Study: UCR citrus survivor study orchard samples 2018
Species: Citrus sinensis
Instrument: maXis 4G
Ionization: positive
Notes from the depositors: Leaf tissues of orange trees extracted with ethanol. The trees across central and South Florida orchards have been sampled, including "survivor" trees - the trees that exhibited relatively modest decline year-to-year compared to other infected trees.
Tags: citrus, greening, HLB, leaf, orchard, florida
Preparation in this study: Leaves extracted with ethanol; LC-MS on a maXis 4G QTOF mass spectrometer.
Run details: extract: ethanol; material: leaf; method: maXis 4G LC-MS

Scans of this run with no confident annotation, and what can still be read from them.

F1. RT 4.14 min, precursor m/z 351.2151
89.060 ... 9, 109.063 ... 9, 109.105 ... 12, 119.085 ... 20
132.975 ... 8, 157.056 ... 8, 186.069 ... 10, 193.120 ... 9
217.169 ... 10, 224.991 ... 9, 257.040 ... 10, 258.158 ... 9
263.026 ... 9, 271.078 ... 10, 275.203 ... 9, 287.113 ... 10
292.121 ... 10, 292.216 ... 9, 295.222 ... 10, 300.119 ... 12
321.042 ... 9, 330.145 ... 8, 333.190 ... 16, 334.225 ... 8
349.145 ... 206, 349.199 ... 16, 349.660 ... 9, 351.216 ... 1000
Tentative composition C18H32NaO5+. The call may need more than this one scan.

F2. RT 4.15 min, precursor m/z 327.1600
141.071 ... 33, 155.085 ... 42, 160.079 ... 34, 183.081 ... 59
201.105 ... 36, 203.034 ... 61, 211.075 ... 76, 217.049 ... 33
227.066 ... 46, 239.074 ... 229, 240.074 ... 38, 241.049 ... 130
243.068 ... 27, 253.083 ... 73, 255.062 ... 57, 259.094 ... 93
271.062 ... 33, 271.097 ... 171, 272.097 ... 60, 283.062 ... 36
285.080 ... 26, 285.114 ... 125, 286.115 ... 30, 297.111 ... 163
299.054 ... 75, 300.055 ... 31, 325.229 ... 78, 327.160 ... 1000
Composition C20H23O4+; not identified further. A better scan would help confirm this.

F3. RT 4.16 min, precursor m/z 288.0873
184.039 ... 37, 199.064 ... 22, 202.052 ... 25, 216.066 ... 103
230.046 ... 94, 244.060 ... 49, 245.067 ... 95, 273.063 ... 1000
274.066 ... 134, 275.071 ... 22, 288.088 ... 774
Likely formula C15H13NO5 ([M+H]+, ion C15H14NO5+). A better scan would help confirm this.
Peaks: 288.088 C15H14NO5+ precursor; 273.063 C14H11NO5+•; 244.060 C13H10NO4+; 216.066 C12H10NO3+

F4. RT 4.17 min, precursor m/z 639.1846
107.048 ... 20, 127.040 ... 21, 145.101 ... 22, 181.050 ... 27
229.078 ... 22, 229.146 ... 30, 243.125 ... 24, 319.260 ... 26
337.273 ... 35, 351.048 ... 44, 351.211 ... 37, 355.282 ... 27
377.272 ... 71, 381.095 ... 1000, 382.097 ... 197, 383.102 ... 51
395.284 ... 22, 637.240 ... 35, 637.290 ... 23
Tentative composition C33H31N6O4S2+. A better scan would help confirm this.

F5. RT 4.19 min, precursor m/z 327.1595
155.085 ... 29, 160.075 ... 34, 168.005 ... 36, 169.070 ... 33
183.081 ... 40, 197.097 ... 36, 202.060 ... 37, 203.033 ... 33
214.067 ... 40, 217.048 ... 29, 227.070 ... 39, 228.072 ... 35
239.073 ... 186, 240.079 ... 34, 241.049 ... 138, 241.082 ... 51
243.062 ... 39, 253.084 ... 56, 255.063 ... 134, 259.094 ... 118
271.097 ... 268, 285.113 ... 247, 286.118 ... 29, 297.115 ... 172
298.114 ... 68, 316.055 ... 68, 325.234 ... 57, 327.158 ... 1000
Composition C20H23O4+; not identified further. A better scan would help confirm this.

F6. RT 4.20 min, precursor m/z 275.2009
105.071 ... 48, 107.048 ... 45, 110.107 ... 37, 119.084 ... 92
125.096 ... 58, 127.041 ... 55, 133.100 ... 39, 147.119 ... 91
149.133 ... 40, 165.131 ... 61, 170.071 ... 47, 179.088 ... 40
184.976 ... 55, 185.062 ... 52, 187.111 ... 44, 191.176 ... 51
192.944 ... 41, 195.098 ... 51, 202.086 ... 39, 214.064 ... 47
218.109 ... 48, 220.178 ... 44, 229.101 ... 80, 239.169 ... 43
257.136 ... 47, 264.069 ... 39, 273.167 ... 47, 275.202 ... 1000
Tentative composition C18H27O2+.

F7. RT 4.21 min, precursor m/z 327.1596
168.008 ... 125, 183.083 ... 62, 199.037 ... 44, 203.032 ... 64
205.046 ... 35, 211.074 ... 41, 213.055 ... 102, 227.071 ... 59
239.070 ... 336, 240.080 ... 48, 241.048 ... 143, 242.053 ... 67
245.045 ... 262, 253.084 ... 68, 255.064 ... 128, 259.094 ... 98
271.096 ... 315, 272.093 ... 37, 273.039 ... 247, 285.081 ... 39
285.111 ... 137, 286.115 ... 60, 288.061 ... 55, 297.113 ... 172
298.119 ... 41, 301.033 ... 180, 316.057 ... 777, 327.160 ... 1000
Tentative composition C20H23O4+.

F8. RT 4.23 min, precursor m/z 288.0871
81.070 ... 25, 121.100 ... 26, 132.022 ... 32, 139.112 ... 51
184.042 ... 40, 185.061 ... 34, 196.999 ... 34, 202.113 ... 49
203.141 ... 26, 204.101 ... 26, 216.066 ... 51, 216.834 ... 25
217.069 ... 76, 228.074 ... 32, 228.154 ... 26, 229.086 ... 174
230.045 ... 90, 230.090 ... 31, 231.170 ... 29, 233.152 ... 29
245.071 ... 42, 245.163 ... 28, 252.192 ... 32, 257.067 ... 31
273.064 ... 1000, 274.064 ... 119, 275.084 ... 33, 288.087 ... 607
Likely formula C15H13NO5 ([M+H]+, ion C15H14NO5+).
Peaks: 288.087 C15H14NO5+ precursor; 273.064 C14H11NO5+•; 230.045 C12H8NO4+; 229.086 C14H13O3+; 216.066 C12H10NO3+
